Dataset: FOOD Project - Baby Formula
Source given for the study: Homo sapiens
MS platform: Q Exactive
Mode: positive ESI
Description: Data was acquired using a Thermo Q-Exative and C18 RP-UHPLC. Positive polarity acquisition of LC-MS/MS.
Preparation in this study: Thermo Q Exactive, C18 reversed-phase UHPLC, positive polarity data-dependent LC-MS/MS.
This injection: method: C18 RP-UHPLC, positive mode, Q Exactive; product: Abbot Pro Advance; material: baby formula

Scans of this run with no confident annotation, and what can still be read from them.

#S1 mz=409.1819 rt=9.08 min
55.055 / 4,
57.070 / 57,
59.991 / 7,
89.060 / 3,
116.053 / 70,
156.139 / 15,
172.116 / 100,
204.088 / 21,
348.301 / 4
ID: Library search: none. Formula: undetermined. Small ions: 156.139 C9H18NO+, 57.070 C4H9+.

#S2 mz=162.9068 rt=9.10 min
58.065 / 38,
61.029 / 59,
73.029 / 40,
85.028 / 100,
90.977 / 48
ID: Likely inorganic or metal-containing ion. This scan alone may not settle the call. (p = 0.78)

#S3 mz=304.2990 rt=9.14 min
57.070 / 3 C4H9+,
71.086 / 2 C5H11+,
80.050 / 21 C5H6N+,
85.101 / 1 C6H13+,
91.054 / 2 C7H7+,
113.060 / 1,
212.237 / 1 C14H30N+ (loss of C7H8),
304.299 / 100 C21H38N+ (precursor)
ID: Tentatively Benzododecinium, CCCCCCCCCCCC[N+](C)(C)Cc1ccccc1 or a related isomer (C21H38N, [M]+). (p = 0.69).
Structure candidates for C21H38N [M]+, most likely first: 0.34 Benzododecinium, CCCCCCCCCCCC[N+](C)(C)Cc1ccccc1 | 0.06 Cetylpyridinium, CCCCCCCCCCCCCCCC[n+]1ccccc1 | 0.60 other

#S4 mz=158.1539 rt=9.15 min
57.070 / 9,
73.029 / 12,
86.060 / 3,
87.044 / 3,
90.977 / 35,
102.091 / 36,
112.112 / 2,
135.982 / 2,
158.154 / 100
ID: Tentative composition C9H20NO+.

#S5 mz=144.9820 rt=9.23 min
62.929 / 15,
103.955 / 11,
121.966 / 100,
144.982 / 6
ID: Likely inorganic or metal-containing ion. (p = 0.80)

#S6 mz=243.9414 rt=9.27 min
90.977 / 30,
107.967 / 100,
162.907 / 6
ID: Likely inorganic or metal-containing ion. (p = 0.80)

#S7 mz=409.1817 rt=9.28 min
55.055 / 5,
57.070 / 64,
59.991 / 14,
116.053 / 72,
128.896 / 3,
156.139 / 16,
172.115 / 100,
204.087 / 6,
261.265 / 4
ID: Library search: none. Formula: undetermined. Small ions: 156.139 C9H18NO+, 57.070 C4H9+.

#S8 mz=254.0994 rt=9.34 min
87.044 / 51 C4H7O2+,
172.097 / 100 C8H14NO3+ (loss of C2H3NaO2),
254.099 / 13 C10H17NNaO5+ (precursor)
ID: [M+Na]+ of C10H17NO5; best candidate, uncertain: 2-[acetyl(2-acetyloxyethyl)amino]ethyl acetate, CC(=O)OCCN(CCOC(C)=O)C(C)=O. Likely class: Carboxylic acids and derivatives. (p = 0.65).
Structure candidates for C10H17NO5 [M+Na]+, most likely first: 0.65 2-[acetyl(2-acetyloxyethyl)amino]ethyl acetate, CC(=O)OCCN(CCOC(C)=O)C(C)=O | 0.35 other

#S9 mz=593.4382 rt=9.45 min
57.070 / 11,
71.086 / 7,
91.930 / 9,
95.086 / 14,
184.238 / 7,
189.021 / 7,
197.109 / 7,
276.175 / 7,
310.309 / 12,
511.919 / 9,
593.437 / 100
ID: The ion is C33H62NaO7+. This scan alone may not settle the call.

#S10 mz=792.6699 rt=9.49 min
55.055 / 10 C4H7+,
57.070 / 5 C4H9+,
67.054 / 49 C5H7+,
69.070 / 23 C5H9+,
69.983 / 5,
81.070 / 20 C6H9+,
83.086 / 23 C6H11+,
93.070 / 5 C7H9+,
95.085 / 27 C7H11+,
97.101 / 20 C7H13+,
101.870 / 5,
107.086 / 9 C8H11+,
109.101 / 66 C8H13+,
121.101 / 21 C9H13+,
135.117 / 6 C10H15+,
173.117 / 10 C9H17O3+,
399.809 / 5,
493.390 / 100 C30H53O5+,
494.392 / 8,
603.533 / 20 C39H71O4+,
647.303 / 6
ID: Tentative composition C48H90NO7+.

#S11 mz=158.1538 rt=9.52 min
57.070 / 9 C4H9+,
73.029 / 7,
86.060 / 1,
90.977 / 8,
102.091 / 33 C5H12NO+ (loss of C4H8),
158.154 / 100 C9H20NO+ (precursor)
ID: Tentative composition C9H20NO+. (p = 0.66)

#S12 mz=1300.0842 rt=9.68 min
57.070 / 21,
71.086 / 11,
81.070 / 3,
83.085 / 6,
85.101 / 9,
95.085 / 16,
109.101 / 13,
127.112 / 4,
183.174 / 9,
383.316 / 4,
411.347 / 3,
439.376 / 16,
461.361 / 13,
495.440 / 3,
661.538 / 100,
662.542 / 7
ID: The ion is C78H148NaO12+. Another ion of the same compound would help confirm this. Some main peaks are unassigned, so the spectrum may be mixed.

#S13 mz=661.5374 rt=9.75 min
57.070 / 40 C4H9+,
69.070 / 4 C5H9+,
71.086 / 18 C5H11+,
81.070 / 14 C6H9+,
83.086 / 4 C6H11+,
85.101 / 11 C6H13+,
95.085 / 24 C7H11+,
109.101 / 15 C8H13+,
123.117 / 3 C9H15+,
127.112 / 9 C8H15O+,
183.174 / 3 C12H23O+,
383.315 / 5 C23H43O4+,
405.297 / 14 C23H42NaO4+,
411.349 / 5 C25H47O4+,
433.330 / 5 C25H46NaO4+,
439.378 / 15 C27H51O4+,
461.360 / 16 C27H50NaO4+,
467.409 / 4,
495.439 / 11,
517.419 / 15,
526.362 / 2,
661.538 / 100 C39H74NaO6+ (precursor)
ID: C39H74NaO6+; most likely C39H74O6 as [M+Na]+. No structure assigned. Likely class: Glycerolipids. (p = 0.94)

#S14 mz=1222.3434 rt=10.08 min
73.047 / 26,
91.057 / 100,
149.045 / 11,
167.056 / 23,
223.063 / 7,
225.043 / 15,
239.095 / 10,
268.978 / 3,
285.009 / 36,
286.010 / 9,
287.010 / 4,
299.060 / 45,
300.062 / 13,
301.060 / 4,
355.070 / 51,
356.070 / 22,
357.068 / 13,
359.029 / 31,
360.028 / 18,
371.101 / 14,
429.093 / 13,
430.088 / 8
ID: Likely siloxane background ion. (p = 0.95)

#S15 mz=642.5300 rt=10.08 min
57.070 / 32 C4H9+,
67.054 / 5 C5H7+,
69.070 / 13 C5H9+,
71.049 / 11 C4H7O+,
71.086 / 26 C5H11+,
81.070 / 22 C6H9+,
83.086 / 11 C6H11+,
85.101 / 14 C6H13+,
95.086 / 36 C7H11+,
97.101 / 5 C7H13+,
109.101 / 21 C8H13+,
113.096 / 91 C7H13O+,
123.117 / 7 C9H15+,
141.091 / 52 C8H13O2+,
183.174 / 7 C12H23O+,
211.204 / 4,
231.930 / 3,
397.295 / 24 C23H41O5+,
411.344 / 5,
425.326 / 7 C25H45O5+,
467.410 / 100 C29H55O4+,
468.416 / 14
ID: Tentative composition C37H72NO7+.

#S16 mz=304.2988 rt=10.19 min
57.070 / 3 C4H9+,
58.065 / 1 C3H8N+,
80.050 / 18 C5H6N+,
91.054 / 5 C7H7+,
126.045 / 1,
141.980 / 1,
212.238 / 1 C14H30N+ (loss of C7H8),
242.148 / 1,
261.324 / 1,
304.299 / 100 C21H38N+ (precursor)
ID: Tentatively Benzododecinium, CCCCCCCCCCCC[N+](C)(C)Cc1ccccc1 or a related isomer (C21H38N, [M]+). (p = 0.69).
Structure candidates for C21H38N [M]+, most likely first: 0.38 Benzododecinium, CCCCCCCCCCCC[N+](C)(C)Cc1ccccc1 | 0.06 Cetylpyridinium, CCCCCCCCCCCCCCCC[n+]1ccccc1 | 0.56 other

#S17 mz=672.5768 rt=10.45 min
55.055 / 14 C4H7+,
57.070 / 35 C4H9+,
67.055 / 17 C5H7+,
71.086 / 26 C5H11+,
81.070 / 19 C6H9+,
83.086 / 23 C6H11+,
85.101 / 21 C6H13+,
95.085 / 32 C7H11+,
97.101 / 32 C7H13+,
109.101 / 26 C8H13+,
123.116 / 10 C9H15+,
125.096 / 24 C8H13O+,
183.174 / 14 C12H23O+,
199.133 / 15 C11H19O3+,
257.211 / 25 C15H29O3+,
313.273 / 24 C19H37O3+,
381.300 / 41,
399.310 / 13 C23H43O5+,
409.333 / 12,
437.361 / 29,
495.441 / 100 C31H59O4+,
496.443 / 18
ID: Tentative composition C39H78NO7+.

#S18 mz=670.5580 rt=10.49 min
57.070 / 37 C4H9+,
71.050 / 8 C4H7O+,
71.086 / 22 C5H11+,
75.952 / 6,
81.070 / 12 C6H9+,
83.086 / 15 C6H11+,
85.101 / 26 C6H13+,
90.061 / 6,
95.085 / 45 C7H11+,
109.101 / 16 C8H13+,
113.096 / 88 C7H13O+,
123.117 / 10 C9H15+,
141.091 / 48 C8H13O2+,
183.174 / 8 C12H23O+,
382.371 / 7,
397.292 / 16,
418.431 / 8,
425.328 / 9,
453.359 / 13 C27H49O5+,
470.037 / 7,
495.440 / 100 C31H59O4+,
561.836 / 9
ID: Tentative composition C39H76NO7+.

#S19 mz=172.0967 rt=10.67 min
66.034 / 4 C4H4N+,
71.967 / 6,
87.044 / 100 C4H7O2+ (loss of C4H7NO),
130.159 / 52,
131.162 / 8,
131.948 / 5,
164.149 / 5,
172.097 / 26 C8H14NO3+ (precursor)
ID: Tentative composition C8H14NO3+. (p = 0.87)

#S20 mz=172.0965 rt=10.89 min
72.045 / 3,
87.044 / 100 C4H7O2+ (loss of C4H7NO),
130.159 / 26,
172.097 / 15 C8H14NO3+ (precursor)
ID: Tentative composition C8H14NO3+. (p = 0.89)

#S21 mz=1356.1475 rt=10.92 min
57.070 / 30 C4H9+,
67.055 / 5 C5H7+,
71.086 / 24 C5H11+,
81.070 / 7 C6H9+,
83.086 / 6 C6H11+,
85.101 / 22 C6H13+,
95.086 / 32 C7H11+,
95.091 / 5,
97.101 / 6 C7H13+,
109.101 / 9 C8H13+,
183.175 / 10 C12H23O+,
285.037 / 5,
314.252 / 5,
356.385 / 5,
362.836 / 6,
439.378 / 9,
461.361 / 18,
467.410 / 24 C29H55O4+,
489.391 / 25 C29H54NaO4+,
595.856 / 6,
689.571 / 100,
690.572 / 10
ID: The ion is C82H156NaO12+. Likely class: Glycerolipids. Another ion of the same compound would help confirm this. (p = 0.98)

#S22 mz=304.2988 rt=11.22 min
57.070 / 3 C4H9+,
71.086 / 1 C5H11+,
80.050 / 23 C5H6N+,
85.102 / 1,
91.054 / 4 C7H7+,
212.237 / 1,
304.299 / 100 C21H38N+ (precursor)
ID: Tentatively Benzododecinium, CCCCCCCCCCCC[N+](C)(C)Cc1ccccc1 or a related isomer (C21H38N, [M]+). (p = 0.70).
Structure candidates for C21H38N [M]+, most likely first: 0.39 Benzododecinium, CCCCCCCCCCCC[N+](C)(C)Cc1ccccc1 | 0.06 Cetylpyridinium, CCCCCCCCCCCCCCCC[n+]1ccccc1 | 0.55 other
